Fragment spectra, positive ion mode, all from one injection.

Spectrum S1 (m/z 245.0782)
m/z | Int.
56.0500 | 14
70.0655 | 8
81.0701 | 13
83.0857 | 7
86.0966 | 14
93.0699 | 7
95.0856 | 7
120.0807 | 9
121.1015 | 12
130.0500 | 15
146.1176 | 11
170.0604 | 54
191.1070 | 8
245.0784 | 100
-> Low-mass fragments fit 130.0500 C5H8NO3+, 121.1015 C9H13+, 95.0856 C7H11+, 93.0699 C7H9+, 86.0966 C5H12N+, 83.0857 C6H11+, 81.0701 C6H9+, 70.0655 C4H8N+, 56.0500 C3H6N+. Formula: undetermined. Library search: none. Eluted at 4.4 min.

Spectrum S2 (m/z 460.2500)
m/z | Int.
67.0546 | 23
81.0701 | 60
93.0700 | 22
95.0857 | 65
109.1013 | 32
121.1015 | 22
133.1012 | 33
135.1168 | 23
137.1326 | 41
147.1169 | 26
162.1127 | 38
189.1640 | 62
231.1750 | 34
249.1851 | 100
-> Best ion formula, uncertain: C20H39NNaO9+. Another ion of the same compound would help confirm this. Eluted at 4.3 min.
Peak assignments: 67.0546 C5H7+; 81.0701 C6H9+; 93.0700 C7H9+; 95.0857 C7H11+; 109.1013 C8H13+; 121.1015 C9H13+; 133.1012 C10H13+; 135.1168 C10H15+; 137.1326 C10H17+; 147.1169 C11H15+; 162.1127 C7H16NO3+; 189.1640 C14H21+; 231.1750 C16H23O+; 249.1851 C16H25O2+

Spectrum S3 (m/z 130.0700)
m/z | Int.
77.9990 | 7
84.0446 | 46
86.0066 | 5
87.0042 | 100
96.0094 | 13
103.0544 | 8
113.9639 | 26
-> Formula: undetermined. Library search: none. Eluted at 4.3 min.

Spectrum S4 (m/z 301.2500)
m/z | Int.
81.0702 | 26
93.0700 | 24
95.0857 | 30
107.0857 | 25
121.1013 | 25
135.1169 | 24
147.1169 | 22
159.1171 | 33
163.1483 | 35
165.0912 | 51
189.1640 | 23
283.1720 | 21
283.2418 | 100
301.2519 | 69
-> Best ion formula, uncertain: C21H33O+. Eluted at 4.3 min.
Peak assignments: 81.0702 C6H9+; 93.0700 C7H9+; 95.0857 C7H11+; 107.0857 C8H11+; 121.1013 C9H13+; 135.1169 C10H15+; 147.1169 C11H15+; 159.1171 C12H15+; 163.1483 C12H19+; 189.1640 C14H21+; 283.2418 C21H31+ loss of H2O; 301.2519 precursor

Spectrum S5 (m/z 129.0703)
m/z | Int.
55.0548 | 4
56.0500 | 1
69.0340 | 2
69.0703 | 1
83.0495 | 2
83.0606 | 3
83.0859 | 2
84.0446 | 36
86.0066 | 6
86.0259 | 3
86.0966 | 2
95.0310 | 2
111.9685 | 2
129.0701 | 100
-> Best ion formula, uncertain: C10H9+. Eluted at 4.4 min.

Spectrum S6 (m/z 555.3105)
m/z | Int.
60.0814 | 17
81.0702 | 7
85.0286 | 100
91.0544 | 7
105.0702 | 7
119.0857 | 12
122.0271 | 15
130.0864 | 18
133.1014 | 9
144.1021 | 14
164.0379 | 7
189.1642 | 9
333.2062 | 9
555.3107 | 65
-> Low-mass fragments fit 144.1021 C7H14NO2+, 133.1014 C10H13+, 130.0864 C6H12NO2+, 119.0857 C9H11+, 105.0702 C8H9+, 91.0544 C7H7+, 85.0286 C4H5O2+, 81.0702 C6H9+, 60.0814 C3H10N+. Ranked ion formulas (unconfirmed): C28H47N2O7S+, score 0.49. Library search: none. Eluted at 4.4 min.

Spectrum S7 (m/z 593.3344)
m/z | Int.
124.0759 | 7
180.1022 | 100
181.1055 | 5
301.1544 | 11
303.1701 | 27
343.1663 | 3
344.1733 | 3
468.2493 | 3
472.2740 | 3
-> Tentatively Urobilinogen, CCC1=C(C)C(Cc2[nH]c(Cc3[nH]c(CC4NC(=O)C(C)=C4CC)c(C)c3CCC(=O)O)c(CCC(=O)O)c2C)NC1=O (C33H44N4O6, [M+H]+). Class: Tetrapyrroles and derivatives. Eluted at 4.4 min.
Ranked candidates for C33H44N4O6 [M+H]+: Urobilinogen, CCC1=C(C)C(Cc2[nH]c(Cc3[nH]c(CC4NC(=O)C(C)=C4CC)c(C)c3CCC(=O)O)c(CCC(=O)O)c2C)NC1=O 0.64; CCC1=C(C)C(Cc2[nH]c(Cc3[nH]c(CC4NC(=O)C(CC)=C4C)c(C)c3CCC(=O)O)c(CCC(=O)O)c2C)NC1=O 0.06; something else 0.30
Peak assignments: 124.0759 C7H10NO+; 180.1022 C10H14NO2+; 301.1544 C17H21N2O3+; 303.1701 C17H23N2O3+

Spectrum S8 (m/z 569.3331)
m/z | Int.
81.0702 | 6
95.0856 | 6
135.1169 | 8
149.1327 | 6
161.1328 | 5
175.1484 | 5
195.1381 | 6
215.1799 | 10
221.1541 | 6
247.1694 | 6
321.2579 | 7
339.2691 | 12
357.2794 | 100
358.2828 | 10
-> Likely CC(CCC(=O)O)C1CCC2C3C(O)CC4CC(OC5OC(C(=O)O)C(O)C(O)C5O)CCC4(C)C3CCC12C or a close isomer (C30H48O10, [M+H]+). Class: Steroids and steroid derivatives. Eluted at 4.3 min.
Peak assignments: 81.0702 C6H9+; 95.0856 C7H11+; 135.1169 C10H15+; 149.1327 C11H17+; 161.1328 C12H17+; 175.1484 C13H19+; 195.1381 C12H19O2+; 215.1799 C16H23+; 221.1541 C14H21O2+; 247.1694 C16H23O2+; 339.2691 C24H35O+; 357.2794 C24H37O2+

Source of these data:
Species: Homo sapiens
Acquired on: Q Exactive
Study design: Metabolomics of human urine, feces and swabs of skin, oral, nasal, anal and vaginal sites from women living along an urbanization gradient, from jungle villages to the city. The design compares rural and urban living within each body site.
Material: urine
Clinical group: healthy
Method: C18 positive ESI, Q Exactive
Extract: methanol
Dataset: Amerindians UrbanizationGradient
